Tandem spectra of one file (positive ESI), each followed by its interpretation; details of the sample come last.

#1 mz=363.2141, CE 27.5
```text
  (55.0550 2) C4H7+
  (56.9655 2)
  (67.0550 4) C5H7+
  (69.0705 3) C5H9+
  (79.0547 3) C6H7+
  (81.0705 2) C6H9+
  (91.0546 3) C7H7+
  (93.0703 2) C7H9+
  (95.0498 2) C6H7O+
  (105.0701 2) C8H9+
  (107.0492 2) C7H7O+
  (137.0573 2) C6H10NaO2+
  (266.9928 2)
  (363.2140 100) precursor
```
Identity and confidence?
Best ion formula, uncertain: C19H32NaO5+. Estimated probability 0.59.

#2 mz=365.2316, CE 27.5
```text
  (55.0550 31) C4H7+
  (67.0550 47) C5H7+
  (69.0706 64) C5H9+
  (79.0549 47) C6H7+
  (81.0705 41) C6H9+
  (91.0547 33) C7H7+
  (93.0704 30) C7H9+
  (105.0702 24) C8H9+
  (223.1325 25)
  (271.0628 26)
  (273.1848 25) C18H25O2+ loss of C3H8O3
  (291.1950 100)
  (347.1302 68)
  (365.2311 47) precursor
```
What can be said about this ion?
Ion formula C21H33O5+; adduct and structure open. Estimated probability 0.99.

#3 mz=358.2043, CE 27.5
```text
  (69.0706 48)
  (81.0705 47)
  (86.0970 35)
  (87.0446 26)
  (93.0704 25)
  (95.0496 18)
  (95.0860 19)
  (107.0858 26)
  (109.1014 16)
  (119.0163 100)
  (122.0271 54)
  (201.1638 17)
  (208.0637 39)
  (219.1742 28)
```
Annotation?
Small ions: 109.1014 C8H13+, 107.0858 C8H11+, 95.0860 C7H11+, 95.0496 C6H7O+, 93.0704 C7H9+, 87.0446 C4H7O2+, 86.0970 C5H12N+, 81.0705 C6H9+. Possible markers: 86.0970 (leucine or isoleucine immonium).

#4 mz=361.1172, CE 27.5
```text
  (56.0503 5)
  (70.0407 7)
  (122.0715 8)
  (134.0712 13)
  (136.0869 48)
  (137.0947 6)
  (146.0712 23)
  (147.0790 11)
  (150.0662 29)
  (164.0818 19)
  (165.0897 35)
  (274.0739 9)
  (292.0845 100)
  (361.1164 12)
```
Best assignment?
Small ions: 164.0818 C8H10N3O+, 150.0662 C7H8N3O+, 146.0712 C8H8N3+, 136.0869 C7H10N3+, 134.0712 C7H8N3+, 122.0715 C6H8N3+. Ranked ion formulas (unconfirmed): C13H21N4O6S+ (91% of fragment height); C16H18ClN6O2+ (91% of fragment height).

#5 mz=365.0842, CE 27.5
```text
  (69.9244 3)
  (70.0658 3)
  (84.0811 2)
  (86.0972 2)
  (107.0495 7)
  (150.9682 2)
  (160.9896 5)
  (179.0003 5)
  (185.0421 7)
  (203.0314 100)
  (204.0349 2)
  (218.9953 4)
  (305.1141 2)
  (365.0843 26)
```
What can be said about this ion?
Losses from the precursor: C6H10O5 to 203.0314. Small ions: 107.0495 C7H7O+.

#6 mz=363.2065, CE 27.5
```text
  (118.0654 28) C8H8N+
  (132.0807 3)
  (136.0870 3)
  (143.0733 2)
  (144.0807 10) C10H10N+
  (146.0600 45) C9H8NO+
  (146.0960 2)
  (170.0600 5) C11H8NO+
  (176.1433 100) C12H18N+
  (177.1469 2)
  (188.0705 31) C11H10NO2+
  (234.1487 2)
  (294.0821 2)
  (363.2068 19) precursor
```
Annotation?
Best ion formula, uncertain: C23H27N2O2+. Estimated probability 0.83.

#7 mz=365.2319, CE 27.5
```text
  (55.0551 30) C4H7+
  (67.0550 29) C5H7+
  (69.0706 41) C5H9+
  (79.0549 25) C6H7+
  (81.0705 25) C6H9+
  (91.0548 17) C7H7+
  (93.0704 19) C7H9+
  (97.0288 16) C5H5O2+
  (97.1016 18) C7H13+
  (107.0859 16) C8H11+
  (223.1328 33) C13H19O3+
  (273.1847 14) C18H25O2+ loss of C3H8O3
  (291.1952 100)
  (365.2315 43) precursor
```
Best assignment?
Ion formula C21H33O5+; adduct and structure open. Estimated probability 0.99.

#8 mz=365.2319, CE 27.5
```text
  (55.0551 36) C4H7+
  (67.0550 39) C5H7+
  (69.0706 57) C5H9+
  (79.0549 36) C6H7+
  (81.0705 30) C6H9+
  (91.0547 22) C7H7+
  (93.0704 25) C7H9+
  (95.0860 18) C7H11+
  (105.0701 18) C8H9+
  (223.1326 21) C13H19O3+
  (273.1848 25) C18H25O2+ loss of C3H8O3
  (291.1951 100)
  (347.1299 27)
  (365.2319 54) precursor
```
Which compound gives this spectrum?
Ion formula C21H33O5+; adduct and structure open. Estimated probability 0.99.

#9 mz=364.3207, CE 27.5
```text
  (55.0551 32) C4H7+
  (67.0550 69) C5H7+
  (69.0707 27) C5H9+
  (79.0549 45) C6H7+
  (81.0706 55) C6H9+
  (83.0862 10) C6H11+
  (91.0548 19) C7H7+
  (93.0704 47) C7H9+
  (95.0860 38) C7H11+
  (107.0859 23) C8H11+
  (109.1015 12) C8H13+
  (121.1014 17) C9H13+
  (305.2473 99)
  (364.3208 100) precursor
```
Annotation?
Likely formula C23H42NO2 ([M]+, ion C23H42NO2+). Class: Organonitrogen compounds. Estimated probability 0.85.

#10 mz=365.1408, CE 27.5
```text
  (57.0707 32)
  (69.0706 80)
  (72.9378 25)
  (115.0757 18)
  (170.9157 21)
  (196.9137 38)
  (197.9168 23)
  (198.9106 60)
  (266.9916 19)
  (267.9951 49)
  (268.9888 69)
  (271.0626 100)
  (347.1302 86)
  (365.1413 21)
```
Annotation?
Losses from the precursor: H2O to 347.1302. Small ions: 115.0757 C6H11O2+.

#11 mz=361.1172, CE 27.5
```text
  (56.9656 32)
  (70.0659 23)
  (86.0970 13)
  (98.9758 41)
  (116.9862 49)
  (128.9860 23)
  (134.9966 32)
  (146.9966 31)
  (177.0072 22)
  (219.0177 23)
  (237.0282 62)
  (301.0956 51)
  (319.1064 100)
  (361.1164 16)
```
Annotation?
Likely calcium adduct ion: CaC14H25O8+. Estimated probability 0.67.

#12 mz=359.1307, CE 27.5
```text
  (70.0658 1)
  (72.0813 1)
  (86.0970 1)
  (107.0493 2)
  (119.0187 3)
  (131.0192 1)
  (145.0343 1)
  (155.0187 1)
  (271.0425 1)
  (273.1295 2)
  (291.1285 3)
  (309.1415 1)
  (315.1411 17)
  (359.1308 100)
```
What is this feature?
Best ion formula, uncertain: C14H24NaO9+.

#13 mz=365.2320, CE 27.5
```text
  (55.0551 27) C4H7+
  (67.0550 32) C5H7+
  (69.0706 42) C5H9+
  (79.0549 29) C6H7+
  (81.0705 27) C6H9+
  (91.0548 18) C7H7+
  (93.0704 19) C7H9+
  (97.0289 18) C5H5O2+
  (97.1016 17) C7H13+
  (107.0859 15) C8H11+
  (223.1327 32) C13H19O3+
  (273.1849 20) C18H25O2+ loss of C3H8O3
  (291.1952 100)
  (365.2318 62) precursor
```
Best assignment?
Ion formula C21H33O5+; adduct and structure open. Estimated probability 0.99.

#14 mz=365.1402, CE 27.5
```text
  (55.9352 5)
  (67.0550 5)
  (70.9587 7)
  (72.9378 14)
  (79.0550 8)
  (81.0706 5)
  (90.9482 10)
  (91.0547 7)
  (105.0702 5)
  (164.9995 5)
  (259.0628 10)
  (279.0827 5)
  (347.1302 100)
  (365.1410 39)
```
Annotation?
Likely iron adduct ion: FeC18H29O4+. Estimated probability 0.56.

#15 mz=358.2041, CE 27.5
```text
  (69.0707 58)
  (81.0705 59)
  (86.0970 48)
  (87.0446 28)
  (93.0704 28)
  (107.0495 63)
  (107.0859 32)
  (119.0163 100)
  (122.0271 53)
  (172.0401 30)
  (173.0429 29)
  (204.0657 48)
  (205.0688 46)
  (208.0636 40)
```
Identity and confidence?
Small ions: 107.0859 C8H11+, 107.0495 C7H7O+, 93.0704 C7H9+, 87.0446 C4H7O2+, 86.0970 C5H12N+, 81.0705 C6H9+. Possible markers: 86.0970 (leucine or isoleucine immonium). Ranked ion formulas (unconfirmed): C18H32NO4S+ (66% of fragment height).

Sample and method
Organism listed for the study: Cucurbita moschata
MS platform: Q Exactive
Project: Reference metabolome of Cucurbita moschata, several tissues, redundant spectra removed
